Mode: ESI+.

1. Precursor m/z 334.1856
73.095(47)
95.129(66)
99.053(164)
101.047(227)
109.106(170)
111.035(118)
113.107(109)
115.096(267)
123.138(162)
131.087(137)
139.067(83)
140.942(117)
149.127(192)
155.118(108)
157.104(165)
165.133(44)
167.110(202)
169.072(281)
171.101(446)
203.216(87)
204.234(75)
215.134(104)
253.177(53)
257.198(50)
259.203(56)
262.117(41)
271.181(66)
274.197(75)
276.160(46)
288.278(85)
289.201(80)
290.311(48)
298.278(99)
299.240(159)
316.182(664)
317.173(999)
Best ion formula, uncertain: C15H28NO7+. This scan alone may not settle the call. tR 8.8 min.

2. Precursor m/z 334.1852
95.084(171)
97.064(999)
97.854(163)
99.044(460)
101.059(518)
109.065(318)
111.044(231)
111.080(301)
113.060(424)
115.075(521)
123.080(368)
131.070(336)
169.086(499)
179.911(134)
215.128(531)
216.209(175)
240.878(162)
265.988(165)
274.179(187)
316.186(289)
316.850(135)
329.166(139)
Best ion formula, uncertain: C15H28NO7+. This scan alone may not settle the call. tR 8.6 min.
Peaks: m/z 95.084 C7H11+ | m/z 97.064 C6H9O+ | m/z 99.044 C5H7O2+ | m/z 101.059 C5H9O2+ | m/z 109.065 C7H9O+ | m/z 111.044 C6H7O2+ | m/z 111.080 C7H11O+ | m/z 113.060 C6H9O2+ | m/z 115.075 C6H11O2+ | m/z 123.080 C8H11O+ | m/z 131.070 C6H11O3+ | m/z 169.086 C9H13O3+ (C6H15NO4 lost) | m/z 215.128 C11H19O4+ (C4H9NO3 lost)

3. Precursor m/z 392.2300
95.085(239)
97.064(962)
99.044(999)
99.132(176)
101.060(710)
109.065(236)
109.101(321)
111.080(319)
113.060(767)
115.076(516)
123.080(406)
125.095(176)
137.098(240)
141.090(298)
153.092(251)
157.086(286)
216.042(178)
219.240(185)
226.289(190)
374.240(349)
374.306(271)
Best ion formula, uncertain: C18H34NO8+. tR 8.5 min.
Peaks: m/z 95.085 C7H11+ | m/z 97.064 C6H9O+ | m/z 99.044 C5H7O2+ | m/z 101.060 C5H9O2+ | m/z 109.065 C7H9O+ | m/z 109.101 C8H13+ | m/z 111.080 C7H11O+ | m/z 113.060 C6H9O2+ | m/z 115.076 C6H11O2+ | m/z 123.080 C8H11O+ | m/z 125.095 C8H13O+ | m/z 141.090 C8H13O2+ | m/z 157.086 C8H13O3+

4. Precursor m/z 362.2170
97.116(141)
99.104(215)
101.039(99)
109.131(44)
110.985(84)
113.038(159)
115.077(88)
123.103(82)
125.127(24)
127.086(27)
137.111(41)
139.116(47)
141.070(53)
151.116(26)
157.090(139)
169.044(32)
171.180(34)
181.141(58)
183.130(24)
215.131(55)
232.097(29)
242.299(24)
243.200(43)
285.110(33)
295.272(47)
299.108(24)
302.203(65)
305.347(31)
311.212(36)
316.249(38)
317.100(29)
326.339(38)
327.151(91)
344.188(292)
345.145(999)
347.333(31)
Composition C17H32NO7+; not identified further. This scan alone may not settle the call. tR 8.8 min.

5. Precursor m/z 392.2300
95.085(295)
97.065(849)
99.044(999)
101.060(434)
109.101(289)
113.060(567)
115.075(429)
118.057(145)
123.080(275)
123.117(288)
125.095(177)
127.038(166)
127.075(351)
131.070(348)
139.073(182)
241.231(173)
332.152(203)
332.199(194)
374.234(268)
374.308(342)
Best ion formula, uncertain: C22H31N3NaO2+. tR 8.8 min.
Peaks: m/z 95.085 C7H11+ | m/z 97.065 C6H9O+ | m/z 99.044 C5H7O2+ | m/z 101.060 C5H9O2+ | m/z 109.101 C8H13+ | m/z 113.060 C6H9O2+ | m/z 115.075 C6H11O2+ | m/z 123.080 C8H11O+ | m/z 123.117 C9H15+ | m/z 125.095 C8H13O+ | m/z 127.075 C7H11O2+ | m/z 139.073 C6H12NaO2+ | m/z 332.199 C21H27NNaO+ (CH4N2O lost)
Chance of each structure for C22H31N3O2 [M+Na]+: 0.44 CC(C)(C)C(NC(=O)c1cn(CC2CCCCC2)c2ccccc12)C(N)=O | 0.56 none of these

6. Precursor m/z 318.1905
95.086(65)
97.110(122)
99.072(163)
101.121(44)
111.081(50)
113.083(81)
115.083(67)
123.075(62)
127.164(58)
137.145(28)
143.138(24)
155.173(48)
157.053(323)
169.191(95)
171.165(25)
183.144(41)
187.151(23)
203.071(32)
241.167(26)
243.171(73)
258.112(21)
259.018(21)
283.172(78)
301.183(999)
Composition C15H28NO6+; not identified further. This scan alone may not settle the call. Some main peaks are unassigned, so the spectrum may be mixed. tR 8.6 min.

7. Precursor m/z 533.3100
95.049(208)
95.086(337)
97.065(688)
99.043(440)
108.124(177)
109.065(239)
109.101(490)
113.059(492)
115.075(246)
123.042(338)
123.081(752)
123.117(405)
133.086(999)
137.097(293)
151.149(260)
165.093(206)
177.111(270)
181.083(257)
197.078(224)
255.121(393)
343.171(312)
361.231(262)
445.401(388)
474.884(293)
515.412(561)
Best ion formula, uncertain: C30H45O8+. This scan alone may not settle the call. tR 8.8 min.
Peaks: m/z 95.049 C6H7O+ | m/z 95.086 C7H11+ | m/z 97.065 C6H9O+ | m/z 99.043 C5H7O2+ | m/z 109.065 C7H9O+ | m/z 109.101 C8H13+ | m/z 113.059 C6H9O2+ | m/z 115.075 C6H11O2+ | m/z 123.081 C8H11O+ | m/z 123.117 C9H15+ | m/z 137.097 C9H13O+ | m/z 151.149 C11H19+ | m/z 255.121 C13H19O5+

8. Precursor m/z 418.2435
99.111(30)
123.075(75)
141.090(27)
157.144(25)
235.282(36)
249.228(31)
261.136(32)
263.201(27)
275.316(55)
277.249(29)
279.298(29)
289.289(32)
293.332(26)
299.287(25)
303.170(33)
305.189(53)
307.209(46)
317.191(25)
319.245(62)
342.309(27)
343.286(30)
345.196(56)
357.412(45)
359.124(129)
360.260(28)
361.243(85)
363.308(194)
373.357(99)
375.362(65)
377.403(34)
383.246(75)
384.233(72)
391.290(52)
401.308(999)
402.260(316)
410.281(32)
Best ion formula, uncertain: C20H36NO8+. This scan alone may not settle the call. Some main peaks are unassigned, so the spectrum may be mixed. tR 8.5 min.

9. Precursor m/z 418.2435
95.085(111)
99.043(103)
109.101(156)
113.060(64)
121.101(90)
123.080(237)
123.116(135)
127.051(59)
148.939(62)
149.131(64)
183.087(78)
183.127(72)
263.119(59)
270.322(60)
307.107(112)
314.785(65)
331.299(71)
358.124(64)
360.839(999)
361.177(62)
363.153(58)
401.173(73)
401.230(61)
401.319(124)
Best ion formula, uncertain: C20H36NO8+. This scan alone may not settle the call. Some main peaks are unassigned, so the spectrum may be mixed. tR 8.5 min.

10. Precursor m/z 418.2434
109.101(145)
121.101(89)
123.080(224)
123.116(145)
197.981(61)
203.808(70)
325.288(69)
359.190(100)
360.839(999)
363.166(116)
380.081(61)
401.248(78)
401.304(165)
Best ion formula, uncertain: C20H36NO8+. This scan alone may not settle the call. Some main peaks are unassigned, so the spectrum may be mixed. tR 8.7 min.

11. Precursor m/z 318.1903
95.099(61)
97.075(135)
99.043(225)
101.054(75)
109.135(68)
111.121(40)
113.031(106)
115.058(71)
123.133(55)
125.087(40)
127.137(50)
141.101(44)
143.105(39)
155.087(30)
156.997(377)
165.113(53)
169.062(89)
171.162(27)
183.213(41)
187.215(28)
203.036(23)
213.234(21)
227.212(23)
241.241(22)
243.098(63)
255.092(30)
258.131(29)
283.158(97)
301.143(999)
Composition C15H28NO6+; not identified further. This scan alone may not settle the call. Some main peaks are unassigned, so the spectrum may be mixed. tR 8.8 min.

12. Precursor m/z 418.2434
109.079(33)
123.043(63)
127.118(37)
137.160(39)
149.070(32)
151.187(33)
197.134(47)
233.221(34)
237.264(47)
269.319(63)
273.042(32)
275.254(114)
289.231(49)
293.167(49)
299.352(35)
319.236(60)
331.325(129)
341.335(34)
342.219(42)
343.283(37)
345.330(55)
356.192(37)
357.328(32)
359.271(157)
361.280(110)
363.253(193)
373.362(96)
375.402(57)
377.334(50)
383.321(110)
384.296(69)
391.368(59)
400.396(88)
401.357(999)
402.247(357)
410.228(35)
Best ion formula, uncertain: C20H36NO8+. This scan alone may not settle the call. Some main peaks are unassigned, so the spectrum may be mixed. tR 8.7 min.

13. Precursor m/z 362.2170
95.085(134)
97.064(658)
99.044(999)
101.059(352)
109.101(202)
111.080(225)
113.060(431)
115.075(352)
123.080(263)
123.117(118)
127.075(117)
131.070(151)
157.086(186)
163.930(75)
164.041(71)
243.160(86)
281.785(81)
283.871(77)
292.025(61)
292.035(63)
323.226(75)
C17H32NO7+; most likely C17H28O7 as [M+NH4]+. No structure assigned. tR 8.8 min.
Peaks: m/z 95.085 C7H11+ | m/z 97.064 C6H9O+ | m/z 99.044 C5H7O2+ | m/z 101.059 C5H9O2+ | m/z 109.101 C8H13+ | m/z 111.080 C7H11O+ | m/z 113.060 C6H9O2+ | m/z 115.075 C6H11O2+ | m/z 123.080 C8H11O+ | m/z 123.117 C9H15+ | m/z 127.075 C7H11O2+ | m/z 131.070 C6H11O3+ | m/z 157.086 C8H13O3+ | m/z 243.160 C13H23O4+ (C4H9NO3 lost)

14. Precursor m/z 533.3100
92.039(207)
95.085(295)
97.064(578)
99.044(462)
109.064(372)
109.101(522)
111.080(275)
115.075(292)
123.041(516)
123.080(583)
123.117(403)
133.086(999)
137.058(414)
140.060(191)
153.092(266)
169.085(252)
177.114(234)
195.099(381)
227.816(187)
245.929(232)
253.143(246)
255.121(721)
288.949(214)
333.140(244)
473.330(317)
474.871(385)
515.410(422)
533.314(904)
Best ion formula, uncertain: C30H45O8+. tR 8.7 min.
Peaks: m/z 95.085 C7H11+ | m/z 97.064 C6H9O+ | m/z 99.044 C5H7O2+ | m/z 109.064 C7H9O+ | m/z 109.101 C8H13+ | m/z 111.080 C7H11O+ | m/z 115.075 C6H11O2+ | m/z 123.080 C8H11O+ | m/z 123.117 C9H15+ | m/z 153.092 C9H13O2+ | m/z 169.085 C9H13O3+ | m/z 253.143 C14H21O4+ | m/z 255.121 C13H19O5+ | m/z 533.314 precursor

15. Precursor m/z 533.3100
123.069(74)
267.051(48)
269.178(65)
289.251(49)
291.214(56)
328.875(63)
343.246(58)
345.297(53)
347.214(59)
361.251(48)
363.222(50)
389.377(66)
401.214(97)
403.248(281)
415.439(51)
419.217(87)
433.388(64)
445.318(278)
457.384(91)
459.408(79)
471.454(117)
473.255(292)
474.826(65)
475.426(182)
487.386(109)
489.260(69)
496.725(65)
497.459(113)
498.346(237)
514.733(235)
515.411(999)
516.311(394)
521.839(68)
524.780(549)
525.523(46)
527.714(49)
Best ion formula, uncertain: C30H45O8+. This scan alone may not settle the call. tR 8.9 min.

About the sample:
Instrument: LTQ Velos ETD
Run type: blank
Method: LC-MS/MS lipidomics, positive mode
Study: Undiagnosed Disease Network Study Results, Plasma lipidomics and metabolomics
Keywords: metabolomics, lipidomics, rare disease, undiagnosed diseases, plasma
